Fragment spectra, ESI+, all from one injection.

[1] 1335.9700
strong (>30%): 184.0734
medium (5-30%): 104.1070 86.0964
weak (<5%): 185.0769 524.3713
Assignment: Low-mass fragments fit 104.1070 C5H14NO+, 86.0964 C5H12N+. Possible markers: 104.1070 (choline). Formula: undetermined. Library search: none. RT 5.4 min.

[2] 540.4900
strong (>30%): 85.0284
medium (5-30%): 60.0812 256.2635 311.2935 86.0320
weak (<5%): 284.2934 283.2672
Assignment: Low-mass fragments fit 85.0284 C4H5O2+, 60.0812 C3H10N+. Possible markers: 85.0284 (the acylcarnitine marker). Formula: undetermined. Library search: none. RT 6.0 min.

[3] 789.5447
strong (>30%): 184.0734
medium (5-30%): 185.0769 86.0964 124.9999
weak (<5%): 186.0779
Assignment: Likely the lipid PS 36:2 (C42H78NO10P, [M+H]+). The selected precursor is its M+1 isotope peak. Estimated probability 0.76. RT 5.2 min.

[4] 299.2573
strong (>30%): 83.0855 [C6H11+] 71.0858 [C5H11+] 57.0703 [C4H9+] 81.0699 [C6H9+] 69.0701 [C5H9+] 97.1011 [C7H13+] 95.0854 [C7H11+] 60.0448 109.1013 [C8H13+] 245.2265 [C18H29+ (3 H2O lost)] 85.1012 [C6H13+] 55.0546 [C4H7+]
medium (5-30%): 141.1292 111.1179 [C8H15+] 67.0550 [C5H7+] 133.1029 113.0610 263.2396
Assignment: C18H35O3+; most likely C18H34O3 as [M+H]+. No structure assigned. Class: Fatty Acyls. Estimated probability 0.83. RT 6.0 min.
Ranked candidates for C18H34O3 [M+H]+: 9-Oxooctadecanoic acid, CCCCCCCCCC(=O)CCCCCCCC(=O)O: 0.46; 10-Oxooctadecanoic acid, CCCCCCCCC(=O)CCCCCCCCC(=O)O: 0.05; FA 18:1+1O, CCCCCCCCC1OC1CCCCCCCC(=O)O: 0.04; not listed: 0.45

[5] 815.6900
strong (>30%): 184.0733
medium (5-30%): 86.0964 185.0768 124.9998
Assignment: Likely the lipid SM 42:2;O2 (C47H93N2O6P, [M+H]+). The selected precursor is its M+2 isotope peak. Estimated probability 0.88. RT 5.4 min.

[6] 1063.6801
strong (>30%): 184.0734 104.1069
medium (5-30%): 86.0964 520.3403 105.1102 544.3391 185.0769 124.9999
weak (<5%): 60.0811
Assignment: Low-mass fragments fit 104.1069 C5H14NO+, 86.0964 C5H12N+. Possible markers: 104.1069 (choline). Formula: undetermined. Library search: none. RT 5.0 min.

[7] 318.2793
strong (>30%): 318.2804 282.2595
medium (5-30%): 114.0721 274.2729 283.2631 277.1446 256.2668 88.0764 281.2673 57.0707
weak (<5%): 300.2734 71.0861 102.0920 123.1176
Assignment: Best ion formula, uncertain: C21H36NO+. The call may need more than this one scan. RT 4.1 min.

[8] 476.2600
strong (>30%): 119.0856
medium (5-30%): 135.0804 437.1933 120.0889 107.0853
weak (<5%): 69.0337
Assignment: Low-mass fragments fit 119.0856 C9H11+, 107.0853 C8H11+. Formula: undetermined. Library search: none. RT 4.8 min.

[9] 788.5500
strong (>30%): 184.0733 [C5H15NO4P+]
medium (5-30%): 86.0964 [C5H12N+] 185.0769
weak (<5%): 124.9999 [C2H6O4P+]
Assignment: Likely the lipid PS 36:2 (C42H78NO10P, [M+H]+). Estimated probability 0.86. RT 5.2 min.

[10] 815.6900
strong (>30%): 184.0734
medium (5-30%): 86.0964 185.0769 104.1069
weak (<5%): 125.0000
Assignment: Lipid SM 42:2;O2 (C47H93N2O6P, [M+H]+); chains and positions are not fixed. The selected precursor is its M+2 isotope peak. Estimated probability 0.92. RT 5.0 min.

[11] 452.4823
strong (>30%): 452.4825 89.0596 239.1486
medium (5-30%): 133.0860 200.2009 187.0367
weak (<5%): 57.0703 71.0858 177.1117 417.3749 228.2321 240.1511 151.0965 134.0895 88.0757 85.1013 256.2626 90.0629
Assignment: Low-mass fragments fit 89.0596 C4H9O2+, 88.0757 C4H10NO+, 71.0858 C5H11+, 57.0703 C4H9+. Possible markers: 89.0596 (polyethylene glycol unit). Formula: undetermined. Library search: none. RT 5.6 min.

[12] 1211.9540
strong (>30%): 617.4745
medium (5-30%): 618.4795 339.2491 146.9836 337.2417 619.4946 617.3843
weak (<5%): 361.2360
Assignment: Best ion formula, uncertain: C72H132NaO12+. This ion alone may not settle the call. Much of the strong signal is not assigned to this ion. RT 5.9 min.

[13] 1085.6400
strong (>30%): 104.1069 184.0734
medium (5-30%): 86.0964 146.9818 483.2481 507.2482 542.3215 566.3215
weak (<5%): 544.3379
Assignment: Low-mass fragments fit 104.1069 C5H14NO+, 86.0964 C5H12N+. Possible markers: 104.1069 (choline). Formula: undetermined. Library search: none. RT 5.1 min.

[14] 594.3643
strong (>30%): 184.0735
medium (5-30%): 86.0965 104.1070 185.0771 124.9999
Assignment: Low-mass fragments fit 104.1070 C5H14NO+, 86.0965 C5H12N+. Formula: undetermined. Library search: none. RT 5.2 min.

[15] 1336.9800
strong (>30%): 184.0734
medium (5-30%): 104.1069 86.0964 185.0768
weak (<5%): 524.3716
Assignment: Low-mass fragments fit 104.1069 C5H14NO+, 86.0964 C5H12N+. Possible markers: 104.1069 (choline). Formula: undetermined. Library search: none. RT 5.3 min.

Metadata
Sample origin: Homo sapiens
Acquired on: Q Exactive
Preparation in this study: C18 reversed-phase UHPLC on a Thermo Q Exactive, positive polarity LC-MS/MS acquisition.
Material: blood plasma
Method: C18 RP-UHPLC, positive mode, Q Exactive
Data set: ONR HumanStudy
